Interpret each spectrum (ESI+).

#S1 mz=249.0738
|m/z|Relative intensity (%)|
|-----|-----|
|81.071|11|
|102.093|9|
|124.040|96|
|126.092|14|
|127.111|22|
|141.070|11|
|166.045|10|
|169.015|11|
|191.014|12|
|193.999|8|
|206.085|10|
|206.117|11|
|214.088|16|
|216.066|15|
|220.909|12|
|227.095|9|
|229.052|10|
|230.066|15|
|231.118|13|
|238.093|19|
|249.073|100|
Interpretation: The ion is C11H14NaO5+. This ion alone may not settle the call. Some main peaks are unassigned, so the spectrum may be mixed. Retention 2.2 min.

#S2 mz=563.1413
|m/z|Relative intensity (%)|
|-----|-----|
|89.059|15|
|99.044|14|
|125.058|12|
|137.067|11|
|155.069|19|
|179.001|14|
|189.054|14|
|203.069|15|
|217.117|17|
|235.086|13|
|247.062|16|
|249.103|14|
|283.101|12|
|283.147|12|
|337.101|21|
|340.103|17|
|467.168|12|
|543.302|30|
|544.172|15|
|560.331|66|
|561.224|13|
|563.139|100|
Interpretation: Fragments with one fitting formula: 99.044 C5H7O2+, 89.059 C4H9O2+. Retention 2.6 min.

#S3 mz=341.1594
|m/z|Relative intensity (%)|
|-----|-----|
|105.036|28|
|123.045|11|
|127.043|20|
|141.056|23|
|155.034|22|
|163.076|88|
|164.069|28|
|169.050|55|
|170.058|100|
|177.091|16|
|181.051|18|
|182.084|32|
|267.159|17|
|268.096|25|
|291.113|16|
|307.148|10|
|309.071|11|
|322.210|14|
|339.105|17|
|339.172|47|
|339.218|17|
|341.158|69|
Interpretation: Ion formula probably C17H25O7+. This scan alone may not settle the call. Retention 3.1 min.

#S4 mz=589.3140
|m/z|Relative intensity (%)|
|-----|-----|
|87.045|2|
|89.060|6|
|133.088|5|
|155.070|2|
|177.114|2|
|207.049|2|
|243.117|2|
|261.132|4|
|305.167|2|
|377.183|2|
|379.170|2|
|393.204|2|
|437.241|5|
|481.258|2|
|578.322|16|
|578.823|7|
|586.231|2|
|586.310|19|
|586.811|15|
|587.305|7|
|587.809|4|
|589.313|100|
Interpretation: Fragments with one fitting formula: 89.060 C4H9O2+, 87.045 C4H7O2+. Retention 3.2 min.

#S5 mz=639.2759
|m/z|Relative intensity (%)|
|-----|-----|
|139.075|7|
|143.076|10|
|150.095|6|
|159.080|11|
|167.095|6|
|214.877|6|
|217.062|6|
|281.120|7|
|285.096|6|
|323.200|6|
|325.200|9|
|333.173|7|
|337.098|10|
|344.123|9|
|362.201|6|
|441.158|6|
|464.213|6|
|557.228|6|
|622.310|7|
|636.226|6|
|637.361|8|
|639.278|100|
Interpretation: Ion formula probably C33H44NaO11+. This ion alone may not settle the call. Retention 3.6 min.

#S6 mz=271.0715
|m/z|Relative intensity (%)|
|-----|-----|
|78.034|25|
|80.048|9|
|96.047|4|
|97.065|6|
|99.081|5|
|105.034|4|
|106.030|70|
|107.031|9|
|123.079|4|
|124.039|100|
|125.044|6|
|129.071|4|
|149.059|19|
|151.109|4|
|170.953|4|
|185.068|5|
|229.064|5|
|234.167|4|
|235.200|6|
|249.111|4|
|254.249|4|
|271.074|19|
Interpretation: Fragments with one fitting formula: 97.065 C6H9O+, 78.034 C5H4N+. Retention 4.0 min.

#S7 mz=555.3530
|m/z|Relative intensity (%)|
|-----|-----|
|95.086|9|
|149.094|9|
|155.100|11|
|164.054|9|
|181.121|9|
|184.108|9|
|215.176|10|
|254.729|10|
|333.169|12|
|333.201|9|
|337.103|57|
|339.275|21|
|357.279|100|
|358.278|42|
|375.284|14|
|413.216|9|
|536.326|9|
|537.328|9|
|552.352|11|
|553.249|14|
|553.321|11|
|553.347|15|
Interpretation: The ion is C30H51O9+. This scan alone may not settle the call. Some main peaks are unassigned, so the spectrum may be mixed. Retention 4.5 min.

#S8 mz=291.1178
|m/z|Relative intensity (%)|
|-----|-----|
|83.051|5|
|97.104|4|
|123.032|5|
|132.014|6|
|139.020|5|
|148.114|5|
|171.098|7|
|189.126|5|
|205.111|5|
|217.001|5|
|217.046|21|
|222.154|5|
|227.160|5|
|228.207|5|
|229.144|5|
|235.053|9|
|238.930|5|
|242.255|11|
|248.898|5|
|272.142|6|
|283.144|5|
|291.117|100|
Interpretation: Not annotated. Retention 4.6 min.

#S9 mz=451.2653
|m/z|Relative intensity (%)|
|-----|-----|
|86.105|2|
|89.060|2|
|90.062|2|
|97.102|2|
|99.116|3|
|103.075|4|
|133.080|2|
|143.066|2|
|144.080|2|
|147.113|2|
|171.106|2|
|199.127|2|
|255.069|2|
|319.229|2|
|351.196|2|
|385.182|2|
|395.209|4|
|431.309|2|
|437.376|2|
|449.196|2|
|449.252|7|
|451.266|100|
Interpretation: Fragments with one fitting formula: 144.080 C10H10N+, 103.075 C5H11O2+, 99.116 C7H15+, 97.102 C7H13+, 89.060 C4H9O2+. Retention 6.7 min.

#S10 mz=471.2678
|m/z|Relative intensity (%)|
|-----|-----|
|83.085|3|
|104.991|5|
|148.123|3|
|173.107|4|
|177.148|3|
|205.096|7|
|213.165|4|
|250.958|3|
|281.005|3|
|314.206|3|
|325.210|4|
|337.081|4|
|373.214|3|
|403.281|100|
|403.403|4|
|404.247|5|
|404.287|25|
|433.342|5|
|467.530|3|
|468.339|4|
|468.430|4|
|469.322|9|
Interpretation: Ranked ion formulas (unconfirmed): C21H40N2NaO8+, score 0.10. Retention 7.3 min.

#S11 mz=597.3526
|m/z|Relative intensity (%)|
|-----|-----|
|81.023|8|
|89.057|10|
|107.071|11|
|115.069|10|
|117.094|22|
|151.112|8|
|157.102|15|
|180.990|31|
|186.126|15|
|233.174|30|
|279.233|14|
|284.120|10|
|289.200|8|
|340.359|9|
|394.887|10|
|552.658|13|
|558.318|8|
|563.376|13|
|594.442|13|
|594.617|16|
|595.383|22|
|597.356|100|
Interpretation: Fragments with one fitting formula: 157.102 C12H13+, 151.112 C10H15O+, 107.071 C4H11O3+. Retention 7.5 min.

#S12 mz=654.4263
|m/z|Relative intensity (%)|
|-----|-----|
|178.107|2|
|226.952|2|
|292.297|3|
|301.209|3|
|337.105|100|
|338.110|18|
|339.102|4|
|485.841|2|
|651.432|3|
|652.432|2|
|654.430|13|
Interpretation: Ranked ion formulas (unconfirmed): C32H66NO8P2+, score 0.30. Retention 8.1 min.

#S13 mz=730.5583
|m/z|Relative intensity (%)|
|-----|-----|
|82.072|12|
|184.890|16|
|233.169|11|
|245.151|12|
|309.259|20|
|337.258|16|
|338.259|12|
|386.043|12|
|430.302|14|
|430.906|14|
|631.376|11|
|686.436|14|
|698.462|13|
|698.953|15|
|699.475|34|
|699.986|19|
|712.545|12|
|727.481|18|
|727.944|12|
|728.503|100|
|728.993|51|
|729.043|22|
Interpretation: Ion formula probably C44H76NO7+. This scan alone may not settle the call. Some main peaks are unassigned, so the spectrum may be mixed. Retention 8.1 min.

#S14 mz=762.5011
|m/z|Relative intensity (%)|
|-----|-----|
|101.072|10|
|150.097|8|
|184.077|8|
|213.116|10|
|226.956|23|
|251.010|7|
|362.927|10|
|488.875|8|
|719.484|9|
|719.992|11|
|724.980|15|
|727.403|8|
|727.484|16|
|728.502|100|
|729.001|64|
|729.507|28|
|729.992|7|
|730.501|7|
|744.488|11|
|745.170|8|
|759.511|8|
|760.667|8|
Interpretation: Precursor loses H2O to 744.488. Fragments with one fitting formula: 101.072 C4H9N2O+. Retention 8.2 min.

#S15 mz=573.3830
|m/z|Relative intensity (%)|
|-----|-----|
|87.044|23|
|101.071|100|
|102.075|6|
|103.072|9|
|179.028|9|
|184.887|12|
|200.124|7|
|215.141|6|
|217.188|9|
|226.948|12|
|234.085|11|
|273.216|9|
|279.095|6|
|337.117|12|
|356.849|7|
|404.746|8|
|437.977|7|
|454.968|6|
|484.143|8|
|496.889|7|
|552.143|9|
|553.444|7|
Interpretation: Fragments with one fitting formula: 101.071 C4H9N2O+, 87.044 C4H7O2+. Retention 8.3 min.

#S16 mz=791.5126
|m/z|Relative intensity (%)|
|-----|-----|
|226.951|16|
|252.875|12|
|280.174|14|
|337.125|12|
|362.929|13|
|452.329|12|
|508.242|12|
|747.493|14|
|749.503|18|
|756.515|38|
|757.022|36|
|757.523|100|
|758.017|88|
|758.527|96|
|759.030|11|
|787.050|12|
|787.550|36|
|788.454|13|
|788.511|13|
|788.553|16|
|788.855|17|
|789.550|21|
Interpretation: Precursor loses H2S to 757.523, C2H2O to 749.503. Retention 8.4 min.

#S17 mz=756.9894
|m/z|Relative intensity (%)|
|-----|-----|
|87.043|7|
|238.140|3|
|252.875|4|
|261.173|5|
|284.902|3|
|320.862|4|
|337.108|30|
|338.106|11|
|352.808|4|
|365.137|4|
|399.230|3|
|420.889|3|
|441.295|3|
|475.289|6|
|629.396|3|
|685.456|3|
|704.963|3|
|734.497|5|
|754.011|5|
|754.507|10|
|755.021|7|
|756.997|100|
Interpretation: Fragments with one fitting formula: 87.043 C4H7O2+. Retention 8.7 min.

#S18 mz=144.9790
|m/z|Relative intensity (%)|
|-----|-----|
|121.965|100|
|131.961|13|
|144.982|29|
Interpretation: Reads as inorganic or metal-containing ion. This scan alone may not settle the call. Retention 9.6 min.

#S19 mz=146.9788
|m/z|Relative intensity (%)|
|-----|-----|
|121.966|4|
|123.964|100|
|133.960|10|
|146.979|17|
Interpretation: Reads as inorganic or metal-containing ion. Retention 10.9 min.

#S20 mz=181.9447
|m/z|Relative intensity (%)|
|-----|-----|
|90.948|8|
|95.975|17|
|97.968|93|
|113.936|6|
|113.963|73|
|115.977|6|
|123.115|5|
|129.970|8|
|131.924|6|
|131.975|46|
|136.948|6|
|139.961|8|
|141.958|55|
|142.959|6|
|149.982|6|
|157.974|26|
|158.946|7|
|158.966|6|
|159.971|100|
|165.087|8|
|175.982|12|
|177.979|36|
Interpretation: Reads as inorganic or metal-containing ion. Retention 11.4 min.

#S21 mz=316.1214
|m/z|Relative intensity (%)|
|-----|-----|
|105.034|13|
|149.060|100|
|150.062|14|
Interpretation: Ranked ion formulas (unconfirmed): C14H22NO5S+, score 0.19. Retention 11.7 min.

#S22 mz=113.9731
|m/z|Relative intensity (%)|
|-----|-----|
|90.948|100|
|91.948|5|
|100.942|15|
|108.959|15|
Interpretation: Reads as inorganic or metal-containing ion. Retention 11.8 min.

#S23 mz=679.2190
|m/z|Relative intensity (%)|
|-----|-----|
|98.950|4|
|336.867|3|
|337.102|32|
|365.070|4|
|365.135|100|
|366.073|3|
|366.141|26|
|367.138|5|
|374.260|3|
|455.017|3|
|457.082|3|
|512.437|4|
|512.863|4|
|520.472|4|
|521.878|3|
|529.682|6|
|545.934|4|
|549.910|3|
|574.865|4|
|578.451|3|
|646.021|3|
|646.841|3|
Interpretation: Ranked ion formulas (unconfirmed): C27H39N2O18+, score 0.24; C30H40NaO16+, score 0.20. Retention 12.2 min.

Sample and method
Species: Homo sapiens
Instrument: maXis
Sample: material: feces
Data set: Danone fermentation study
Tags: fecal, fermentation, fermented foods
